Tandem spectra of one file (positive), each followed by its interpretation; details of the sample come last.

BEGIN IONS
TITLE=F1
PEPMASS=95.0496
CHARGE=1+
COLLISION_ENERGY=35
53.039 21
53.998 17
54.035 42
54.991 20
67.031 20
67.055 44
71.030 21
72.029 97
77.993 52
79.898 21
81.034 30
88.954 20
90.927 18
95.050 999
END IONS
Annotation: Losses from the precursor: CO to 67.055. By mass alone: 81.034 C5H5O+. The spectrum may be mixed. Eluted at 14.9 min.

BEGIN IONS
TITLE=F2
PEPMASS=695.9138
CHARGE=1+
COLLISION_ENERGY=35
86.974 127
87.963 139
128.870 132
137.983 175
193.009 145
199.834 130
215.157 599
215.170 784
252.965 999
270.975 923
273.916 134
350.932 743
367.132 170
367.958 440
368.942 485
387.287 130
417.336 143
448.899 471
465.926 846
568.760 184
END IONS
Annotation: Reads as inorganic or metal-containing ion. Estimated probability 0.80. Eluted at 15.0 min.

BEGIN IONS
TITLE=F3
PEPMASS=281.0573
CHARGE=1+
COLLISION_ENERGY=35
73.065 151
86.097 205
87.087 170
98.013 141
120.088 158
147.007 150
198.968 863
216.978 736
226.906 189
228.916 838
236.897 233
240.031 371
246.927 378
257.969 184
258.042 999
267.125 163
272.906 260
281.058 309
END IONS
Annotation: By mass alone: 73.065 C4H9O+. Eluted at 12.8 min.

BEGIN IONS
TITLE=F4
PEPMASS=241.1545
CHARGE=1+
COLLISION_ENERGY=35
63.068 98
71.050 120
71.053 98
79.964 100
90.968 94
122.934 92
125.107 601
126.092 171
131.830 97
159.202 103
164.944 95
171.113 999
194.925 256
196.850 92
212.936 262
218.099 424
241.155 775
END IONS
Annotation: By mass alone: 171.113 C8H15N2O2+, 126.092 C7H12NO+, 125.107 C7H13N2+. Eluted at 14.6 min.

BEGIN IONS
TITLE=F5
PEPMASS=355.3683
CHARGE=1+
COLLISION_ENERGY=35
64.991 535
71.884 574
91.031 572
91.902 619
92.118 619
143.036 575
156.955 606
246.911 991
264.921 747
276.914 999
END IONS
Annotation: The ion is C22H47N2O+. This ion alone may not settle the call. Much of the strong signal is not assigned to this ion. Eluted at 15.1 min.

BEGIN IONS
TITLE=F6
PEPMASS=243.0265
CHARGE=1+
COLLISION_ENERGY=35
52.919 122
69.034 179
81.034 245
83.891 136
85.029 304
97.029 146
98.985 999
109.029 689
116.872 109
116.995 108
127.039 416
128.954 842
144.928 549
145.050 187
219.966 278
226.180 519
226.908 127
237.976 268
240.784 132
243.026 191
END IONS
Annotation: The ion is C6H12O8P+. The spectrum may be mixed. Eluted at 13.9 min.

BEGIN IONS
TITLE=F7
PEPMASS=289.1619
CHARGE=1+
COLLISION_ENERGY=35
60.056 83
70.066 122 C4H8N+
73.099 39
88.040 71 C3H6NO2+
106.137 36
112.087 59 C5H10N3+
115.087 53 C5H11N2O+
116.071 73 C5H10NO2+
128.953 64
157.072 42 C5H9N4O2+
158.092 60 C6H12N3O2+
175.119 264 C6H15N4O2+
196.072 66 C8H10N3O3+ (loss of C2H11N3O)
202.922 51
217.199 259
218.955 59
238.081 41
247.983 43
254.123 47
272.136 216 C10H18N5O4+ (loss of NH3)
272.278 38
289.162 999 C10H21N6O4+ (precursor)
END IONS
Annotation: Ion formula probably C10H21N6O4+. This spectrum alone may not be enough to confirm it. Estimated probability 0.81. Eluted at 13.3 min.
Chance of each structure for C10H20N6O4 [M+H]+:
- 0.22 NC(=O)CC(N)C(=O)OC(=O)C(N)CCCN=C(N)N
- 0.78 not listed

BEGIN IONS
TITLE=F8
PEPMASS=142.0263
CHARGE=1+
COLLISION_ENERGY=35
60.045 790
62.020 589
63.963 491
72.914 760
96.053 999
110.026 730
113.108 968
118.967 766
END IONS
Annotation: Ion formula probably C2H9NO4P+. This scan alone may not settle the call. Much of the strong signal is not assigned to this ion. Eluted at 13.5 min.

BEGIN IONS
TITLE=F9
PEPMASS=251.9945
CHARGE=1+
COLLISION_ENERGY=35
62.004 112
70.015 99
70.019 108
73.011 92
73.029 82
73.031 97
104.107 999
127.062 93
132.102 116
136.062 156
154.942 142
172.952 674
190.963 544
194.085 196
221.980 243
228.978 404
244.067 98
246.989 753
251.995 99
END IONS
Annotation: By mass alone: 73.029 C3H5O2+. Eluted at 13.3 min.

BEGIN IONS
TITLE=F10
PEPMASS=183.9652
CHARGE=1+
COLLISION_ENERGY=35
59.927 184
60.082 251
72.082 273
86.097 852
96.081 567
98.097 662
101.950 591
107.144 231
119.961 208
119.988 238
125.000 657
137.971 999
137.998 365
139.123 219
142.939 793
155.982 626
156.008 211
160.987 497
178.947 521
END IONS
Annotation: Not annotated. The spectrum may be mixed. Eluted at 15.4 min.

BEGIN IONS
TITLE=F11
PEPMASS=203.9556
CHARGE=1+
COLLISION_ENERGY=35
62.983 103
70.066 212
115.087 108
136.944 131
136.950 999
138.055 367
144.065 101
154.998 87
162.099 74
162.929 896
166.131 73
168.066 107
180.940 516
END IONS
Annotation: Reads as inorganic or metal-containing ion. Estimated probability 0.80. Eluted at 13.1 min.

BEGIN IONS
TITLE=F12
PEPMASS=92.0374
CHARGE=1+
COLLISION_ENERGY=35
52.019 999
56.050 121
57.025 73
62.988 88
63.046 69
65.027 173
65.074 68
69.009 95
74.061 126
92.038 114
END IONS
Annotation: Losses from the precursor: HCN to 65.027. Eluted at 15.2 min.

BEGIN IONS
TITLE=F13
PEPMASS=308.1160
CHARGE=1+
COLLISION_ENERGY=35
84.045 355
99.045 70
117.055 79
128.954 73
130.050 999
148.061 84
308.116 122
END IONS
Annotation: By mass alone: 130.050 C5H8NO3+, 117.055 C5H9O3+, 99.045 C5H7O2+, 84.045 C4H6NO+. Ranked ion formulas (unconfirmed): C12H22NO6S+ 0.41. Eluted at 13.5 min.

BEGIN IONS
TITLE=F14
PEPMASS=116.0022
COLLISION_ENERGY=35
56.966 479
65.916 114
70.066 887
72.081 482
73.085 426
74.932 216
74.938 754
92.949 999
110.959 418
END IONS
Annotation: Unassigned. Eluted at 15.6 min.

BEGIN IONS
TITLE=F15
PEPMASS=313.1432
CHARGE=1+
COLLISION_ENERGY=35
80.092 85
91.055 999 C7H7+
145.034 97
147.094 85
149.024 381 C8H5O3+
152.890 81
189.024 82
193.134 125
217.050 617 C12H9O4+ (loss of C7H12)
246.910 104
251.025 113
264.195 92
295.164 107
END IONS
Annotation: [M+H]+ of C19H20O4; a weak lead is Benzyl butyl phthalate, CCCCOC(=O)c1ccccc1C(=O)OCc1ccccc1 or something close to it. Class: Benzene and substituted derivatives. Estimated probability 0.57. Eluted at 15.2 min.
Chance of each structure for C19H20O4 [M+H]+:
- 0.42 Benzyl butyl phthalate, CCCCOC(=O)c1ccccc1C(=O)OCc1ccccc1
- 0.58 not listed

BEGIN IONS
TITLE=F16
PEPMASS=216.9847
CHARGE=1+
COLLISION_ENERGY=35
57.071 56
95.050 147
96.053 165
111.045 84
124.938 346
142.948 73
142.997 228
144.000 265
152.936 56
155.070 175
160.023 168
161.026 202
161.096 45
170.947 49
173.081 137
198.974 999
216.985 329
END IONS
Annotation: Losses from the precursor: H2O to 198.974. Eluted at 13.1 min.

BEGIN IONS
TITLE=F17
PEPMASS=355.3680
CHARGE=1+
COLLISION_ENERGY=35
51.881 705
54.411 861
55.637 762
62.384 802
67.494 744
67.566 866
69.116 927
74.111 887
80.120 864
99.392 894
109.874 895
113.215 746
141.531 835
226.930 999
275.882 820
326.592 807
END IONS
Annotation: The ion is C22H47N2O+. This ion alone may not settle the call. Much of the strong signal is not assigned to this ion. Eluted at 14.7 min.

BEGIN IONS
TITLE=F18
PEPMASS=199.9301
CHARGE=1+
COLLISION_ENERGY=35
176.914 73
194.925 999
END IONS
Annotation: Reads as inorganic or metal-containing ion. Estimated probability 0.80. Eluted at 15.3 min.

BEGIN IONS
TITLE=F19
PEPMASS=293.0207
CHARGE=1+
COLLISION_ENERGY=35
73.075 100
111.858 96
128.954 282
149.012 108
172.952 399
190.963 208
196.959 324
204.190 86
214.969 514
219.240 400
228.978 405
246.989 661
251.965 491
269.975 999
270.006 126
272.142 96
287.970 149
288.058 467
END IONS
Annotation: Reads as inorganic or metal-containing ion. Estimated probability 0.80. Eluted at 13.0 min.

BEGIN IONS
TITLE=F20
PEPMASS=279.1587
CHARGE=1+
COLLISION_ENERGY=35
57.071 84 C4H9+
149.023 999 C8H5O3+
149.930 84
194.941 86
250.902 75
252.931 599
END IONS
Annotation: C16H23O4+; most likely C16H22O4 as [M+H]+. No structure assigned. Class: Benzene and substituted derivatives. Estimated probability 0.82. Eluted at 14.4 min.
Chance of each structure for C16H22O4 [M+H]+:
- 0.47 Dibutyl phthalate, CCCCOC(=O)c1ccccc1C(=O)OCCCC
- 0.08 Octyl hydrogen phthalate, CCCCCCCCOC(=O)c1ccccc1C(=O)O
- 0.07 Diisobutyl phthalate, CC(C)COC(=O)c1ccccc1C(=O)OCC(C)C
- 0.38 not listed

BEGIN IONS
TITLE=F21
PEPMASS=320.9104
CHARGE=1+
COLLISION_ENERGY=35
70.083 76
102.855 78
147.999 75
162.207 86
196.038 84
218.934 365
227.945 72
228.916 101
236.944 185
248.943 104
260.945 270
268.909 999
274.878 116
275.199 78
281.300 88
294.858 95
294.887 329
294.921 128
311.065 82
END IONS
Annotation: Reads as inorganic or metal-containing ion. Estimated probability 0.80. Eluted at 14.3 min.

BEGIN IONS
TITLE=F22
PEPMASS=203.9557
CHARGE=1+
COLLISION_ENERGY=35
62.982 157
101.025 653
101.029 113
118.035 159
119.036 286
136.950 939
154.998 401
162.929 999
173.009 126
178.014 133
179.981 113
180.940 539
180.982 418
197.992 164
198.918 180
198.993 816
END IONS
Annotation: Unassigned. Eluted at 15.3 min.

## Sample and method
Mass spectrometer: Q Exactive
This injection: time: 24 hours; material: marine particulate matter on filter; setting: Puget Sound seawater, 8 m depth, summer; treatment: 13C7,15N-labelled homarine; method: HILIC positive mode DDA; dose: 90 nM; latitude and longitude as deposited: 48.15 N, 123.01 W
Study: Homarine catabolism: Isotope-tracing metabolomics experiments for cruise RC104
